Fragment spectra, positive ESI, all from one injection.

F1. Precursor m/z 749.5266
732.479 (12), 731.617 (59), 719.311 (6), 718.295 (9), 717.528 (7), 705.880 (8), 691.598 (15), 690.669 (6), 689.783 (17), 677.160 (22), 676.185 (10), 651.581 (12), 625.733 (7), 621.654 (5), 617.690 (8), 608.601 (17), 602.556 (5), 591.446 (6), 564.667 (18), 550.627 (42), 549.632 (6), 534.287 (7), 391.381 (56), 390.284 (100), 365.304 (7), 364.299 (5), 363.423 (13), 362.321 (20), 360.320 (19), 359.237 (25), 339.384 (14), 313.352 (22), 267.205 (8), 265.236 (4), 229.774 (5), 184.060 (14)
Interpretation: Tentative composition C40H78O10P+. This scan alone may not settle the call. Much of the strong signal is not assigned to this ion. Eluted at 2836 s.

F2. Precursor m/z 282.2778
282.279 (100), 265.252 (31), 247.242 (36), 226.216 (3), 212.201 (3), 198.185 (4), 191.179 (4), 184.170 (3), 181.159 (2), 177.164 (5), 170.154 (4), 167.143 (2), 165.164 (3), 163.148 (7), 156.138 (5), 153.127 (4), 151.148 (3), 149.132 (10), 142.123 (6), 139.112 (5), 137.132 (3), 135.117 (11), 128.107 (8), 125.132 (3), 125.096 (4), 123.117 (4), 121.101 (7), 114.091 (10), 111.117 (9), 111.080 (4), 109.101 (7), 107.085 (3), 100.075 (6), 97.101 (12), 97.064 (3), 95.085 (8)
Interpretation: Tentatively the lipid FA 18:1 amide (C18H35NO, [M+H]+). Estimated probability 0.61. Eluted at 2847 s.
Annotated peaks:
- 282.279 C18H36NO+ precursor
- 265.252 C18H33O+ loss of NH3
- 247.242 C18H31+ loss of H2O + NH3
- 226.216 C14H28NO+ loss of C4H8
- 212.201 C13H26NO+ loss of C5H10
- 198.185 C12H24NO+ loss of C6H12
- 184.170 C11H22NO+ loss of C7H14
- 181.159 C12H21O+
- 170.154 C10H20NO+
- 167.143 C11H19O+
- 165.164 C12H21+
- 156.138 C9H18NO+
- 153.127 C10H17O+
- 151.148 C11H19+
- 149.132 C11H17+
- 142.123 C8H16NO+
- 139.112 C9H15O+
- 137.132 C10H17+
- 135.117 C10H15+
- 128.107 C7H14NO+
- 125.132 C9H17+
- 125.096 C8H13O+
- 123.117 C9H15+
- 121.101 C9H13+
- 114.091 C6H12NO+
- 111.117 C8H15+
- 111.080 C7H11O+
- 109.101 C8H13+
- 107.085 C8H11+
- 100.075 C5H10NO+
- 97.101 C7H13+
- 97.064 C6H9O+
- 95.085 C7H11+

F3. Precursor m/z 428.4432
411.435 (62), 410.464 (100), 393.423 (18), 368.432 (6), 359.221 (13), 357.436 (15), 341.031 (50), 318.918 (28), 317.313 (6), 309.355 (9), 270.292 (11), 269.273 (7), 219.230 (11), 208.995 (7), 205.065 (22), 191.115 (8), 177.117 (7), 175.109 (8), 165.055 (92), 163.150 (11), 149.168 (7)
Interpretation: The ion is C27H58NO2+. This scan alone may not settle the call. Eluted at 2788 s.

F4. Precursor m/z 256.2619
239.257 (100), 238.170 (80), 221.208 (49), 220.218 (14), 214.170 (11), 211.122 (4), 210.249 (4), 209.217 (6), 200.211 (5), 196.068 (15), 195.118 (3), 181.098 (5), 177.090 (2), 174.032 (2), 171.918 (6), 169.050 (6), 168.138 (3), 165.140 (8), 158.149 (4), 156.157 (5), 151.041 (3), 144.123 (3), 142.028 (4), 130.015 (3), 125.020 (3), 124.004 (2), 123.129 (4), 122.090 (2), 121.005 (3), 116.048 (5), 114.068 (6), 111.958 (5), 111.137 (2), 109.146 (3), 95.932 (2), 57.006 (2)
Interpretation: Tentative composition C16H34NO+. This scan alone may not settle the call. Much of the strong signal is not assigned to this ion. Eluted at 2809 s.

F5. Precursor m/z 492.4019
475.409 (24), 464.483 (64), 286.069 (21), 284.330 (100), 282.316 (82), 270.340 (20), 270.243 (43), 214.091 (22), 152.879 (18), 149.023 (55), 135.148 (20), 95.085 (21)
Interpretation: Tentative composition C30H54NO4+. Estimated probability 0.55. Eluted at 2791 s.
Annotated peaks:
- 284.330 C19H42N+
- 282.316 C19H40N+
- 270.243 C16H32NO2+
- 149.023 C8H5O3+
- 95.085 C7H11+

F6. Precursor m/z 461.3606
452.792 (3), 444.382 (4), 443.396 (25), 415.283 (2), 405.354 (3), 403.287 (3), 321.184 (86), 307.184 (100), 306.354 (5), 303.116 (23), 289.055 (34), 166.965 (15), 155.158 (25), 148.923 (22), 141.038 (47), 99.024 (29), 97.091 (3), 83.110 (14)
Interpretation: The ion is C29H49O4+. This scan alone may not settle the call. Much of the strong signal is not assigned to this ion. Eluted at 2833 s.

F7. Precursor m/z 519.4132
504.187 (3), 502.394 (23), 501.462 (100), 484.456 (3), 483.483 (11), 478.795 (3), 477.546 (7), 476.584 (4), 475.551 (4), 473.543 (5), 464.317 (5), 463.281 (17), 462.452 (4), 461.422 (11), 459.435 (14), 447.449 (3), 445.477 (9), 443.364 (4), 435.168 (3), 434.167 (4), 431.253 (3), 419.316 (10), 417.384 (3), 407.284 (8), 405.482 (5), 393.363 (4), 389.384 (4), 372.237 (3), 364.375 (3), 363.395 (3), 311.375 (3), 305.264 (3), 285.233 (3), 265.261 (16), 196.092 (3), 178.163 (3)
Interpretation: Tentative composition C31H55N2O4+. This scan alone may not settle the call. Eluted at 2851 s.

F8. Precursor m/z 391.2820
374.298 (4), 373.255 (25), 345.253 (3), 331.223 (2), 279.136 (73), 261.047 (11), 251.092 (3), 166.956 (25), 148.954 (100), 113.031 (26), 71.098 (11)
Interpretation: Tentative composition C24H39O4+. This scan alone may not settle the call. Much of the strong signal is not assigned to this ion. Eluted at 2837 s.

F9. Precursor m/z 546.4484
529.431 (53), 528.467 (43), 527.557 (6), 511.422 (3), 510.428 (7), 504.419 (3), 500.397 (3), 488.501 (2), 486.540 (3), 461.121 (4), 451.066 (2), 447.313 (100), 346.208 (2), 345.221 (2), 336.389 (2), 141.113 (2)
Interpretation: Tentative composition C34H60NO4+. This scan alone may not settle the call. Much of the strong signal is not assigned to this ion. Eluted at 2818 s.

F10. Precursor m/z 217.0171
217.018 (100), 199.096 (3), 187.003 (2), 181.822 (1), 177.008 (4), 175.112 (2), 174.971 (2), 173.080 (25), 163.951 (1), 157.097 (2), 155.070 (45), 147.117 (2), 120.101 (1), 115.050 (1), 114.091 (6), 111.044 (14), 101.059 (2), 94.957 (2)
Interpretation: Fragments with one fitting formula: 111.044 C6H7O2+. Formula: undetermined. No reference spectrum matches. Eluted at 2857 s.

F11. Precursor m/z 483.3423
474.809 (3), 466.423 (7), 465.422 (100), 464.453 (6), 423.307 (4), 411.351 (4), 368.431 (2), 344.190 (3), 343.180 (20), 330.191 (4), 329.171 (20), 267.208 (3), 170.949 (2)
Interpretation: The ion is C29H48NaO4+. This scan alone may not settle the call. Eluted at 2856 s.

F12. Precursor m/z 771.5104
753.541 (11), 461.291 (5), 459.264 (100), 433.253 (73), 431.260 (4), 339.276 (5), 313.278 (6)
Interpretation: Tentative composition C40H77NaO10P+. This scan alone may not settle the call. Much of the strong signal is not assigned to this ion. Eluted at 2853 s.

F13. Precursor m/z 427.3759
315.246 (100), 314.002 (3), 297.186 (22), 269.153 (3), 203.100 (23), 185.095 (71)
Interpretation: Likely formula C26H50O4 ([M+H]+, ion C26H51O4+). Much of the strong signal is not assigned to this ion. Eluted at 2868 s.

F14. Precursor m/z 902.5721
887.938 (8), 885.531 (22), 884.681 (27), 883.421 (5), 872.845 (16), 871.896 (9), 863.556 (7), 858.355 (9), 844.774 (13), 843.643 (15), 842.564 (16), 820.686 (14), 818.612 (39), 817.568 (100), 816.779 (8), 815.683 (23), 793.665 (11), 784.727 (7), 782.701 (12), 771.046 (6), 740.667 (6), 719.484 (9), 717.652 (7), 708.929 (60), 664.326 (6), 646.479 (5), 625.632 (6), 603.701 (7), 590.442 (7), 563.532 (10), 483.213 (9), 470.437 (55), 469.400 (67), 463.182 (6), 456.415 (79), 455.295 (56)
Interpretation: Tentative composition C47H85NO13P+. This scan alone may not settle the call. Eluted at 2852 s.

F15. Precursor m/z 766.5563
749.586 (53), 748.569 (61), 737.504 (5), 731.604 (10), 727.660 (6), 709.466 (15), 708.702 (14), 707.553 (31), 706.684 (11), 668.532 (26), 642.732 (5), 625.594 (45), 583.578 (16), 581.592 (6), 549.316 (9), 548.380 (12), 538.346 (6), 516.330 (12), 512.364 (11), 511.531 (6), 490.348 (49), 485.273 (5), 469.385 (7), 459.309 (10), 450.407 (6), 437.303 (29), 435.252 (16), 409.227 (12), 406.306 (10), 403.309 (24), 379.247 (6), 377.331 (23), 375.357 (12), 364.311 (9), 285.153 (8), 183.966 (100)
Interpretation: Tentative composition C40H81NO10P+. Eluted at 2830 s.

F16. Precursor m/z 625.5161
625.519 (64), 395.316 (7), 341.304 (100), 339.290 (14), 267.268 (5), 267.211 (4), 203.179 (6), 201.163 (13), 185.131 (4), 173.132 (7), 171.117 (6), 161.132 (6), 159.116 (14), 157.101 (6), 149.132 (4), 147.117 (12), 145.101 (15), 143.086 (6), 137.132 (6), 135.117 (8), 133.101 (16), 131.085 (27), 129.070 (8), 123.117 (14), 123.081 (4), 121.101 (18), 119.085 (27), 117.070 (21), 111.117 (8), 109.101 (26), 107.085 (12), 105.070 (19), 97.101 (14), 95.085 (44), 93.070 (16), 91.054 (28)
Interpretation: Tentative composition C41H69O4+. Eluted at 2848 s.
Annotated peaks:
- 625.519 C41H69O4+ precursor
- 395.316 C24H43O4+
- 341.304 C21H41O3+
- 339.290 C21H39O3+
- 267.268 C18H35O+
- 267.211 C20H27+
- 203.179 C15H23+
- 201.163 C15H21+
- 185.131 C14H17+
- 173.132 C13H17+
- 171.117 C13H15+
- 161.132 C12H17+
- 159.116 C12H15+
- 157.101 C12H13+
- 149.132 C11H17+
- 147.117 C11H15+
- 145.101 C11H13+
- 143.086 C11H11+
- 137.132 C10H17+
- 135.117 C10H15+
- 133.101 C10H13+
- 131.085 C10H11+
- 129.070 C10H9+
- 123.117 C9H15+
- 121.101 C9H13+
- 119.085 C9H11+
- 117.070 C9H9+
- 111.117 C8H15+
- 109.101 C8H13+
- 107.085 C8H11+
- 105.070 C8H9+
- 97.101 C7H13+
- 95.085 C7H11+
- 93.070 C7H9+
- 91.054 C7H7+

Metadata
Organism: Homo sapiens
MS platform: LTQ Orbitrap Velos
Study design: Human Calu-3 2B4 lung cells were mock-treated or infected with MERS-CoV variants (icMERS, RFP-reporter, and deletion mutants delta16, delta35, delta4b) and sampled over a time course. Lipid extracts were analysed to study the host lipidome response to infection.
Time: 7 hours
Material: Calu-3 2B4 cells
Method: lipidomics, positive mode
Treatment: MERS-CoV expressing RFP infection
Title: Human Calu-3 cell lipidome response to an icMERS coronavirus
